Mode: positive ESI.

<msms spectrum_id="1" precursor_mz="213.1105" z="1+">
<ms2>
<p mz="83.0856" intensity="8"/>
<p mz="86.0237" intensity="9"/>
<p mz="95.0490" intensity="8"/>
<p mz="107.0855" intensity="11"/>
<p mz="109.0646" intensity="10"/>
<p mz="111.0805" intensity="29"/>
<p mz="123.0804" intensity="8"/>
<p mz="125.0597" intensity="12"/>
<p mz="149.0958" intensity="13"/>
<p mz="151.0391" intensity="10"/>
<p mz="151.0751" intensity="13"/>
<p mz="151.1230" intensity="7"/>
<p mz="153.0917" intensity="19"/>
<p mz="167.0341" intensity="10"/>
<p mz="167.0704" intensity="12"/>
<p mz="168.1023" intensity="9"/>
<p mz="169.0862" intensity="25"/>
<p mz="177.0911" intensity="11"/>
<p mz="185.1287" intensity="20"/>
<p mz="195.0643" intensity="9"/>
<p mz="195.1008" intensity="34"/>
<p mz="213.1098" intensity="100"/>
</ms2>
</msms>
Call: Tentative composition C9H18NaO4+. A better scan would help confirm this. Retention time: 1.1 min.

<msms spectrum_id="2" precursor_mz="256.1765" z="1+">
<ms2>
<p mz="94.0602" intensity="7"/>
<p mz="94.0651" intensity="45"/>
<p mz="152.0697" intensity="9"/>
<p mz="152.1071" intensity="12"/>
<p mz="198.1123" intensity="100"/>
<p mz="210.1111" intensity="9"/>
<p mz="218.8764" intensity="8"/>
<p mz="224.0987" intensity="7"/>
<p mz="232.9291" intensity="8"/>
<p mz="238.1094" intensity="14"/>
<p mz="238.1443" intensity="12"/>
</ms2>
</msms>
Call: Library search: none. No formula scored well. Fragments with one fitting formula: 94.0651 C6H8N+. Retention time: 1.1 min.

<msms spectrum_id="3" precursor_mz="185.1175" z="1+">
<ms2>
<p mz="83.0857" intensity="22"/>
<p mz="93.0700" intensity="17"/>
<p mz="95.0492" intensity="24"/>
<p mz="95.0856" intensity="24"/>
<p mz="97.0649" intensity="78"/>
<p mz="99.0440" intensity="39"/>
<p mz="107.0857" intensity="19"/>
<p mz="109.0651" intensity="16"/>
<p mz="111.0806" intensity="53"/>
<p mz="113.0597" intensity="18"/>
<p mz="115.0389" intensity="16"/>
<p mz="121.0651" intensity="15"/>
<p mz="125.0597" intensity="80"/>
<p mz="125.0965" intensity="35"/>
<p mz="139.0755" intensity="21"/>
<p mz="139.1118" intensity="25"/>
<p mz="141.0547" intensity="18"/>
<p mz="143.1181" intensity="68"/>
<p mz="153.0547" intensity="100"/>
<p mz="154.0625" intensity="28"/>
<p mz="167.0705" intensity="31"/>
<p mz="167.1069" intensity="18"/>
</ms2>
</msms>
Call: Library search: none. No formula scored well. Losses from the precursor: H2O to 167.1069, CH2O2 to 139.1118, C2H6O to 139.0755, C2H4O2 to 125.0965. Fragments with one fitting formula: 167.1069 C10H15O2+, 143.1181 C7H15N2O+, 141.0547 C7H9O3+, 139.1118 C9H15O+, 125.0965 C8H13O+, 125.0597 C7H9O2+, 115.0389 C5H7O3+, 113.0597 C6H9O2+, 111.0806 C7H11O+, 109.0651 C7H9O+, 107.0857 C8H11+, 99.0440 C5H7O2+, 97.0649 C6H9O+, 95.0856 C7H11+, 95.0492 C6H7O+, 93.0700 C7H9+, 83.0857 C6H11+. Retention time: 1.2 min.

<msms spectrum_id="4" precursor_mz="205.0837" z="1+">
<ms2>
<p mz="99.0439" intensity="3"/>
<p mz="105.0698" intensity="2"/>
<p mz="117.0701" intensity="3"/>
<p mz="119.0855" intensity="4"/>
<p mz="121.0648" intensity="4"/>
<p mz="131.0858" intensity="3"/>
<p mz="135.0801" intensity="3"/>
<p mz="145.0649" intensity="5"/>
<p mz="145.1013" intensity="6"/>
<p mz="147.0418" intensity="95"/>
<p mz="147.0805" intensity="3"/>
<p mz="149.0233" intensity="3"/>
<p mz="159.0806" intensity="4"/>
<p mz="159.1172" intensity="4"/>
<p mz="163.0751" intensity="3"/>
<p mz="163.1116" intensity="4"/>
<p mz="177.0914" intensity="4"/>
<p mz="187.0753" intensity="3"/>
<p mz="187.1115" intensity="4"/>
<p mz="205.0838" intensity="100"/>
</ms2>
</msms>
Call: Tentative composition C10H14NaO3+. Retention time: 1.3 min.
Structure candidates for C10H14O3 [M+Na]+, most likely first: 2,2,6-trimethyl-7,7a-dihydro-3aH-1,3-benzodioxol-4-one, CC1=CC(=O)C2OC(C)(C)OC2C1 (9%); 2,2-dimethyl-4,4a,8,8a-tetrahydro-1,3-benzodioxin-5-one, CC1(C)OCC2C(=O)C=CCC2O1 (7%); 5-[(4S)-2,2-dimethyl-1,3-dioxolan-4-yl]penta-2,4-dienal, CC1(C)OCC(C=CC=CC=O)O1 (6%); 2,2,3a-trimethyl-4,7a-dihydro-1,3-benzodioxol-5-one, CC1(C)OC2C=CC(=O)CC2(C)O1 (4%); 2,2,7a-trimethyl-3a,4-dihydro-1,3-benzodioxol-5-one, CC1(C)OC2CC(=O)C=CC2(C)O1 (3%); other (71%)
Peaks: m/z 205.0838 C10H14NaO3+ (precursor); m/z 147.0418 C7H8NaO2+ (loss of C3H6O); m/z 145.0649 C10H9O+ (loss of H5NaO2)

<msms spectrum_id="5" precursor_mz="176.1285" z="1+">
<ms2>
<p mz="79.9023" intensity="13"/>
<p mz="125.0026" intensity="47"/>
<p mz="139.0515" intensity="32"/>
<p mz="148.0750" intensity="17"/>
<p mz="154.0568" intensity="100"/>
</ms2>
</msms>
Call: Composition C8H18NO3+; not identified further. Retention time: 1.3 min.

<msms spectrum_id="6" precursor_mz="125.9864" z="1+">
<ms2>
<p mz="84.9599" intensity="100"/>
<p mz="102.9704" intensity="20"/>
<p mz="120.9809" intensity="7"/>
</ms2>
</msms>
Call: Reads as calcium adduct ion (CaC3H4NO2+). Retention time: 1.4 min.

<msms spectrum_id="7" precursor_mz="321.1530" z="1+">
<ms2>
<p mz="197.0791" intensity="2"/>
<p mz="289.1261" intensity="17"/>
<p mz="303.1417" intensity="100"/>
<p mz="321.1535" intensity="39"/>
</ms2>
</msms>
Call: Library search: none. No formula scored well. Losses from the precursor: H2O to 303.1417, CH4O to 289.1261. Retention time: 1.4 min.

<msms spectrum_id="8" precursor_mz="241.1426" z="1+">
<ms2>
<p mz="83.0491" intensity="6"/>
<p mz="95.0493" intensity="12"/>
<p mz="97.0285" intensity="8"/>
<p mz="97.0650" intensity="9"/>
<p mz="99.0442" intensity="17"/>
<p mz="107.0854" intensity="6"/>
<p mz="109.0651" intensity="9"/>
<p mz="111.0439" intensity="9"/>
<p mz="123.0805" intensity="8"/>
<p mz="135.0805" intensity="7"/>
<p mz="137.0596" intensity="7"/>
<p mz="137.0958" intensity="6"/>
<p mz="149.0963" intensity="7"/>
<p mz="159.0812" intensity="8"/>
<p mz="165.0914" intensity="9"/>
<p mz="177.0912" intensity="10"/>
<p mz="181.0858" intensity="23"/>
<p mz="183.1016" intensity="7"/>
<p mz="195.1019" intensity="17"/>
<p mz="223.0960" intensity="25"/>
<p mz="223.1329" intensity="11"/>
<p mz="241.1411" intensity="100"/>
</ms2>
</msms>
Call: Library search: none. No formula scored well. Losses from the precursor: H2O to 223.1329. Fragments with one fitting formula: 165.0914 C10H13O2+, 149.0963 C10H13O+, 137.0958 C9H13O+, 135.0805 C9H11O+, 123.0805 C8H11O+, 111.0439 C6H7O2+, 109.0651 C7H9O+, 107.0854 C8H11+, 99.0442 C5H7O2+, 97.0650 C6H9O+, 97.0285 C5H5O2+, 95.0493 C6H7O+, 83.0491 C5H7O+. Retention time: 1.4 min.

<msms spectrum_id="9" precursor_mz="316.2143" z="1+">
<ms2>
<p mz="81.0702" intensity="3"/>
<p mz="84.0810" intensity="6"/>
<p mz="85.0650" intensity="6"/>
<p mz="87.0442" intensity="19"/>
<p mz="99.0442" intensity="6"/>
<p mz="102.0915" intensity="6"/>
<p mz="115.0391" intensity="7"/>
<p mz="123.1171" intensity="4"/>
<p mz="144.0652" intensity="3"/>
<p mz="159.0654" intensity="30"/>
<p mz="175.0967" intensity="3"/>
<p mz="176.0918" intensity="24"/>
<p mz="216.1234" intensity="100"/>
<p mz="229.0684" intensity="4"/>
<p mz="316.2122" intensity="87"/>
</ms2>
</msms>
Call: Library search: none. No formula scored well. Fragments with one fitting formula: 115.0391 C5H7O3+, 102.0915 C5H12NO+, 99.0442 C5H7O2+, 87.0442 C4H7O2+, 85.0650 C5H9O+, 84.0810 C5H10N+. Retention time: 1.5 min.

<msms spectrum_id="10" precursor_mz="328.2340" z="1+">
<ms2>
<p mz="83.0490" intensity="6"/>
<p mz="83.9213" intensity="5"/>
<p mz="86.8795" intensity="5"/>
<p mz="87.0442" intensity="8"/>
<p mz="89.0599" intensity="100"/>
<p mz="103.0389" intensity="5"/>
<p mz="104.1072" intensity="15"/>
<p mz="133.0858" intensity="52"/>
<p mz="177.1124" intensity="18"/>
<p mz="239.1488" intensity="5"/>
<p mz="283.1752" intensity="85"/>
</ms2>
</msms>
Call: Tentatively CCOCCOCCOCCOCCOCCOCCO (C14H30O7, [M+NH4]+). Likely class: Organooxygen compounds. Retention time: 1.5 min.
Structure candidates for C14H30O7 [M+NH4]+, most likely first: CCOCCOCCOCCOCCOCCOCCO (62%); other (38%)
Peaks: m/z 283.1752 C12H27O7+ (loss of C2H7N); m/z 239.1488 C10H23O6+ (loss of C4H11NO); m/z 177.1124 C8H17O4+; m/z 133.0858 C6H13O3+; m/z 103.0389 C4H7O3+; m/z 89.0599 C4H9O2+; m/z 87.0442 C4H7O2+; m/z 83.0490 C5H7O+

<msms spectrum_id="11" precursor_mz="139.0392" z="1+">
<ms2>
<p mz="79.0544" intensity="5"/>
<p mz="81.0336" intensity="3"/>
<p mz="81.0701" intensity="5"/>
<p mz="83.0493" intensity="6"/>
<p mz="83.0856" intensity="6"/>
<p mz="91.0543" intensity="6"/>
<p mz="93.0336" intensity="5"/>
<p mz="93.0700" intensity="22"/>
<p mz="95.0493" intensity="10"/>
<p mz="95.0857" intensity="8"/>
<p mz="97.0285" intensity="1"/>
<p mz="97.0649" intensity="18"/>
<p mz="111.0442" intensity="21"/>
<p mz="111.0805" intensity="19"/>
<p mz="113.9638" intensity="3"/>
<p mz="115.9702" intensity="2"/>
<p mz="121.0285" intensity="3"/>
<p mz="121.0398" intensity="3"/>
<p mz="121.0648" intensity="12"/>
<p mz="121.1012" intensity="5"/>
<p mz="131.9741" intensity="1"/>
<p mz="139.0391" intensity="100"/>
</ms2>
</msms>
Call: Composition C7H7O3+; not identified further. Retention time: 1.5 min.

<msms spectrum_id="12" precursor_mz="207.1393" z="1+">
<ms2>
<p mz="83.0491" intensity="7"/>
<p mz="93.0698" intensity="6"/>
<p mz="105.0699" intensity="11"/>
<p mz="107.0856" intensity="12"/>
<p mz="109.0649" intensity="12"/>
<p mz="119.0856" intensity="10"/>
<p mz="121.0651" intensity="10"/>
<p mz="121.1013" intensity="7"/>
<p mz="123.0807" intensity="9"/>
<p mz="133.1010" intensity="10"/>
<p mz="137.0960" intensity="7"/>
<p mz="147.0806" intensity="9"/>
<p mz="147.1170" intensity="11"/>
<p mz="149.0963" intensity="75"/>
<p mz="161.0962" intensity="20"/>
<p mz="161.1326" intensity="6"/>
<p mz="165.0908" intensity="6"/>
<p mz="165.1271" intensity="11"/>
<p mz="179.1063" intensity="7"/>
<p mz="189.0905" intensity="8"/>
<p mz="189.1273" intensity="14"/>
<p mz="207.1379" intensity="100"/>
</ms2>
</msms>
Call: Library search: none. No formula scored well. Losses from the precursor: C2H6O to 161.0962, C2H4O2 to 147.1170. Fragments with one fitting formula: 165.1271 C11H17O+, 161.1326 C12H17+, 149.0963 C10H13O+, 147.1170 C11H15+, 137.0960 C9H13O+, 133.1010 C10H13+, 123.0807 C8H11O+, 121.1013 C9H13+, 121.0651 C8H9O+, 119.0856 C9H11+, 109.0649 C7H9O+, 107.0856 C8H11+, 105.0699 C8H9+, 93.0698 C7H9+, 83.0491 C5H7O+. Retention time: 1.5 min.

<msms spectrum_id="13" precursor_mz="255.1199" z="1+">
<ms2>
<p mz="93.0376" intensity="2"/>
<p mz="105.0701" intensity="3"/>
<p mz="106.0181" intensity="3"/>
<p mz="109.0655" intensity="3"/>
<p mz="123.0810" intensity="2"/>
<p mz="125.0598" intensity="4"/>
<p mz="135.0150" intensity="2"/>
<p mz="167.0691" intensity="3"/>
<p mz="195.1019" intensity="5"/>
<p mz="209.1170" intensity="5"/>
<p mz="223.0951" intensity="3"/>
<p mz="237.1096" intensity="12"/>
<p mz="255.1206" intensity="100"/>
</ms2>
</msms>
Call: Tentative composition C11H20NaO5+. A better scan would help confirm this. Retention time: 1.5 min.
Peaks: m/z 255.1206 C11H20NaO5+ (precursor); m/z 237.1096 C11H18NaO4+ (loss of H2O); m/z 223.0951 C10H16NaO4+ (loss of CH4O); m/z 195.1019 C11H15O3+ (loss of H5NaO2); m/z 125.0598 C7H9O2+; m/z 123.0810 C8H11O+; m/z 109.0655 C7H9O+; m/z 105.0701 C8H9+

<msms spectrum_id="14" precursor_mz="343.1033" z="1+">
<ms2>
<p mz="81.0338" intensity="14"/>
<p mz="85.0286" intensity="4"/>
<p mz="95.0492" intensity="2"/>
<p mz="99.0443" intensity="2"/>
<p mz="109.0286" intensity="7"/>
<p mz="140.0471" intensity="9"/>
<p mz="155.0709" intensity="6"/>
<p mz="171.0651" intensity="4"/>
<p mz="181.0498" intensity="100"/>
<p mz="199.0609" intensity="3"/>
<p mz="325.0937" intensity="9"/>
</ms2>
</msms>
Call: Tentatively COc1cc(C(=O)OCC2OC(O)C(O)C(O)C2O)cc(OC)c1O or a related isomer (C15H20O10, [M+H-H2O]+). Retention time: 1.6 min.
Structure candidates for C15H20O10 [M+H-H2O]+, most likely first: COc1cc(C(=O)OCC2OC(O)C(O)C(O)C2O)cc(OC)c1O (59%); Benzoic acid + 1O, 2MeO, O-Hex, COc1cc(C(=O)OC2OC(CO)C(O)C(O)C2O)cc(OC)c1O (5%); other (36%)
Peaks: m/z 181.0498 C9H9O4+; m/z 155.0709 C8H11O3+; m/z 109.0286 C6H5O2+; m/z 85.0286 C4H5O2+; m/z 81.0338 C5H5O+

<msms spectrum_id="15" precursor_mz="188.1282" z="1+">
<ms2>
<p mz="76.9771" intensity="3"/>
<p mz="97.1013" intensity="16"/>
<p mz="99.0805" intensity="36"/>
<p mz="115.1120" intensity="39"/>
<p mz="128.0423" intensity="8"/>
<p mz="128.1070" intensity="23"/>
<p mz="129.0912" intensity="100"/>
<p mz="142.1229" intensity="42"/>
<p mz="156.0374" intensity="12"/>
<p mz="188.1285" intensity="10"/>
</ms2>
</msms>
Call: Tentatively 2-amino-4-oxononanoic acid, CCCCCC(=O)CC(N)C(=O)O (C9H17NO3, [M+H]+). Retention time: 1.6 min.
Structure candidates for C9H17NO3 [M+H]+, most likely first: 2-amino-4-oxononanoic acid, CCCCCC(=O)CC(N)C(=O)O (52%); other (48%)
Peaks: m/z 188.1285 C9H18NO3+ (precursor); m/z 142.1229 C8H16NO+ (loss of CH2O2); m/z 129.0912 C7H13O2+ (loss of C2H5NO); m/z 128.1070 C7H14NO+ (loss of C2H4O2); m/z 115.1120 C7H15O+ (loss of C2H3NO2); m/z 99.0805 C6H11O+ (loss of C3H7NO2); m/z 97.1013 C7H13+ (loss of C2H5NO3)

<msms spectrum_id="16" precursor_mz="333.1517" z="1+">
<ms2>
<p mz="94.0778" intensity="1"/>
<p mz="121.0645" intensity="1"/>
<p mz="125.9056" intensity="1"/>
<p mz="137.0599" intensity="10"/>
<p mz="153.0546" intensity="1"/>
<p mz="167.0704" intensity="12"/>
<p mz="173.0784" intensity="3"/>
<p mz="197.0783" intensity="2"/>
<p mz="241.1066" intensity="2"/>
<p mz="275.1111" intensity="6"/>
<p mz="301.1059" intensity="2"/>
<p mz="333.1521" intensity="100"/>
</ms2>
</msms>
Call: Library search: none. Formula candidates: C13H26NaO8+ 0.17; C19H25O3S+ 0.10. Fragments with one fitting formula: 153.0546 C8H9O3+, 137.0599 C8H9O2+, 121.0645 C8H9O+. Retention time: 1.8 min.

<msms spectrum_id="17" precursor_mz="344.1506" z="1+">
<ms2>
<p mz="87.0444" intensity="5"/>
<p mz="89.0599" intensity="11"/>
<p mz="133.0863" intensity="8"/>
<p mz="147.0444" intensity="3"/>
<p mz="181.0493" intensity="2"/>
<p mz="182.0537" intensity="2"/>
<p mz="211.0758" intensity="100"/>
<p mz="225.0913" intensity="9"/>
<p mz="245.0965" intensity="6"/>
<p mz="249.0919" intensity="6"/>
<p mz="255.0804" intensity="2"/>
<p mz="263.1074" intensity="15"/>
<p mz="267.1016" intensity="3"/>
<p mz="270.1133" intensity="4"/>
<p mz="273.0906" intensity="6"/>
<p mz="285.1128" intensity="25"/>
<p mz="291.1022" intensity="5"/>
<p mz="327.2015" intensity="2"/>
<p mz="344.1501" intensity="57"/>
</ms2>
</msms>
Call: Tentative composition C19H22NO5+. Retention time: 1.8 min.
Peaks: m/z 344.1501 C19H22NO5+ (precursor); m/z 291.1022 C19H15O3+ (loss of 2 H2O + NH3); m/z 285.1128 C17H17O4+ (loss of C2H5NO); m/z 273.0906 C19H13O2+ (loss of H9NO3); m/z 270.1133 C16H16NO3+ (loss of C3H6O2); m/z 263.1074 C18H15O2+ (loss of CH7NO3); m/z 249.0919 C17H13O2+ (loss of C2H9NO3); m/z 245.0965 C18H13O+ (loss of CH9NO4); m/z 225.0913 C15H13O2+; m/z 211.0758 C14H11O2+; m/z 87.0444 C4H7O2+

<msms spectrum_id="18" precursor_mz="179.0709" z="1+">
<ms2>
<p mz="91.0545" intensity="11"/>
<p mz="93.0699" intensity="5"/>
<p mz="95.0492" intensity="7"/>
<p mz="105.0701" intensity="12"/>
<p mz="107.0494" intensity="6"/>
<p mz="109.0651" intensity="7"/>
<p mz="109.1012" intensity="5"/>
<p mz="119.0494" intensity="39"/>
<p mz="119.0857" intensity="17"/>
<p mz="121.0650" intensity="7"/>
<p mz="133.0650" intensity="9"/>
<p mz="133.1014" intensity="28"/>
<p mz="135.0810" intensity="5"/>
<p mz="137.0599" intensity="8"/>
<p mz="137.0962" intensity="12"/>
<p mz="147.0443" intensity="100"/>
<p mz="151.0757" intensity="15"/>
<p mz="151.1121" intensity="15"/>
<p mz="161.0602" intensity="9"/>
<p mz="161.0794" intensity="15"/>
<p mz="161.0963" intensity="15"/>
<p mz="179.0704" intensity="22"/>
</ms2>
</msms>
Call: Tentatively Methyl 4-hydroxycinnamate, COC(=O)C=Cc1ccc(O)cc1 or a related isomer (C10H10O3, [M+H]+). Retention time: 1.9 min.
Structure candidates for C10H10O3 [M+H]+, most likely first: Methyl 4-hydroxycinnamate, COC(=O)C=Cc1ccc(O)cc1 (34%); Coniferyl aldehyde, COc1cc(C=CC=O)ccc1O (7%); other (59%)
Peaks: m/z 179.0704 C10H11O3+ (precursor); m/z 161.0602 C10H9O2+ (loss of H2O); m/z 151.0757 C9H11O2+ (loss of CO); m/z 147.0443 C9H7O2+ (loss of CH4O); m/z 137.0599 C8H9O2+ (loss of C2H2O); m/z 135.0810 C9H11O+ (loss of CO2); m/z 133.0650 C9H9O+ (loss of CH2O2); m/z 121.0650 C8H9O+ (loss of C2H2O2); m/z 119.0494 C8H7O+ (loss of C2H4O2); m/z 109.0651 C7H9O+ (loss of C3H2O2); m/z 107.0494 C7H7O+ (loss of C3H4O2); m/z 105.0701 C8H9+ (loss of C2H2O3); m/z 95.0492 C6H7O+ (loss of C4H4O2); m/z 93.0699 C7H9+ (loss of C3H2O3); m/z 91.0545 C7H7+ (loss of C3H4O3)

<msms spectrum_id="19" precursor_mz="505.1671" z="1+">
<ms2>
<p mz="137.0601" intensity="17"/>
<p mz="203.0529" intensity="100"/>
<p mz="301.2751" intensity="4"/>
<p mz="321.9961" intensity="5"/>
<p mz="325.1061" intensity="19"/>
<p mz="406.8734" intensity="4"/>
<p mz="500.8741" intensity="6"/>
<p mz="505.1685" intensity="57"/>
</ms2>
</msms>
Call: Tentatively Hovetrichoside A, COc1cc(C(CO)C(OC2OC(CO)C(O)C(O)C2O)c2ccc(O)c(OC)c2)ccc1O or a related isomer (C23H30O11, [M+Na]+). Likely class: Stilbenes. Retention time: 1.9 min.
Structure candidates for C23H30O11 [M+Na]+, most likely first: Hovetrichoside A, COc1cc(C(CO)C(OC2OC(CO)C(O)C(O)C2O)c2ccc(O)c(OC)c2)ccc1O (60%); other (40%)
Peaks: m/z 505.1685 C23H30NaO11+ (precursor); m/z 325.1061 C17H18NaO5+; m/z 203.0529 C6H12NaO6+; m/z 137.0601 C8H9O2+

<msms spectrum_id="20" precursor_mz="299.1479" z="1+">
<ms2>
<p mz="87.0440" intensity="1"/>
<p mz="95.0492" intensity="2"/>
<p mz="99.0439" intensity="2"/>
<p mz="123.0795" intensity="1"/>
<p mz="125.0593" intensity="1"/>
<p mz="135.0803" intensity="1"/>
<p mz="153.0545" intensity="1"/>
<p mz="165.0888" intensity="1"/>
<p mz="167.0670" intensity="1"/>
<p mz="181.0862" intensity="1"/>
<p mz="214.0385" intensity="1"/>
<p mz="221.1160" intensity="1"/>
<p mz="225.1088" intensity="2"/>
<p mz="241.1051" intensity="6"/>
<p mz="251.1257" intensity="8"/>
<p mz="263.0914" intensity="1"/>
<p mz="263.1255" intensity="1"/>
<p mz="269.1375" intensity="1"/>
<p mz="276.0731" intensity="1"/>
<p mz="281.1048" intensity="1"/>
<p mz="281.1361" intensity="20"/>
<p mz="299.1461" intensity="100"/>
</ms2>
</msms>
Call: C13H24NaO6+; most likely C13H24O6 as [M+Na]+. No structure assigned. Retention time: 2.0 min.
Peaks: m/z 299.1461 C13H24NaO6+ (precursor); m/z 281.1361 C13H22NaO5+ (loss of H2O); m/z 251.1257 C12H20NaO4+ (loss of CH4O2); m/z 241.1051 C10H18NaO5+ (loss of C3H6O); m/z 221.1160 C11H18NaO3+ (loss of C2H6O3); m/z 181.0862 C10H13O3+; m/z 165.0888 C8H14NaO2+; m/z 153.0545 C8H9O3+; m/z 135.0803 C9H11O+; m/z 125.0593 C7H9O2+; m/z 99.0439 C5H7O2+; m/z 95.0492 C6H7O+; m/z 87.0440 C4H7O2+

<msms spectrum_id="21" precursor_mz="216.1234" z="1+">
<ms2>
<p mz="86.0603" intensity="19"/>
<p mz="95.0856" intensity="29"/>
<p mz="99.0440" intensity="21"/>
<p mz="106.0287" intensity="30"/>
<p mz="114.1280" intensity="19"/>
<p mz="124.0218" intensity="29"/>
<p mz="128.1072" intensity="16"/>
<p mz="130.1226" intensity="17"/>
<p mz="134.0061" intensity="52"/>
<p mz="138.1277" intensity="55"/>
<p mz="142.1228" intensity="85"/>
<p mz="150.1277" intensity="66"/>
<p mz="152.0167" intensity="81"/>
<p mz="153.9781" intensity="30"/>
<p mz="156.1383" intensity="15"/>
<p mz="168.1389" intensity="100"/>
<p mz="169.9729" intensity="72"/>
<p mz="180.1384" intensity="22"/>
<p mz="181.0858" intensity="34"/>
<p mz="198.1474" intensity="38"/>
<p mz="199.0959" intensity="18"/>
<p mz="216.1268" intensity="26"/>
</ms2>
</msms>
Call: Composition C10H18NO4+; not identified further. Retention time: 2.0 min.

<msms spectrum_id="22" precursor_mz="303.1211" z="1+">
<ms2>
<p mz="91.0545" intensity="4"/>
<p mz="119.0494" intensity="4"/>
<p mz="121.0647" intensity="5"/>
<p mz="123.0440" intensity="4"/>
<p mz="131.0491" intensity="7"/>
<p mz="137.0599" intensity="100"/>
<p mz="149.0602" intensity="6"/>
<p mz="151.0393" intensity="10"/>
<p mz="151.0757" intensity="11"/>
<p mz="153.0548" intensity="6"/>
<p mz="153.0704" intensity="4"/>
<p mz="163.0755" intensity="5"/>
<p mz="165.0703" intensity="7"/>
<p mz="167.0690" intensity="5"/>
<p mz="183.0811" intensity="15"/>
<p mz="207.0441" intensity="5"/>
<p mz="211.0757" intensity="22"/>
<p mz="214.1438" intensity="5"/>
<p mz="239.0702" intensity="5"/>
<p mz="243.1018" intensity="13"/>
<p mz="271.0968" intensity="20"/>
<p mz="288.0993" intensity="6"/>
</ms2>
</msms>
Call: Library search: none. No formula scored well. Fragments with one fitting formula: 165.0703 C13H9+, 153.0548 C8H9O3+, 151.0757 C9H11O2+, 137.0599 C8H9O2+, 121.0647 C8H9O+. Retention time: 2.0 min.

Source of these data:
Species named by the depositors: Homo sapiens
Instrument: Q Exactive
Study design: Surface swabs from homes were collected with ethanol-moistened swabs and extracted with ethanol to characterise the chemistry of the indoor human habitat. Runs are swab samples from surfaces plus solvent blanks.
Extract: ethanol
Material: surface swab
Setting: house
Dataset: Homechem LCMS data
Tags: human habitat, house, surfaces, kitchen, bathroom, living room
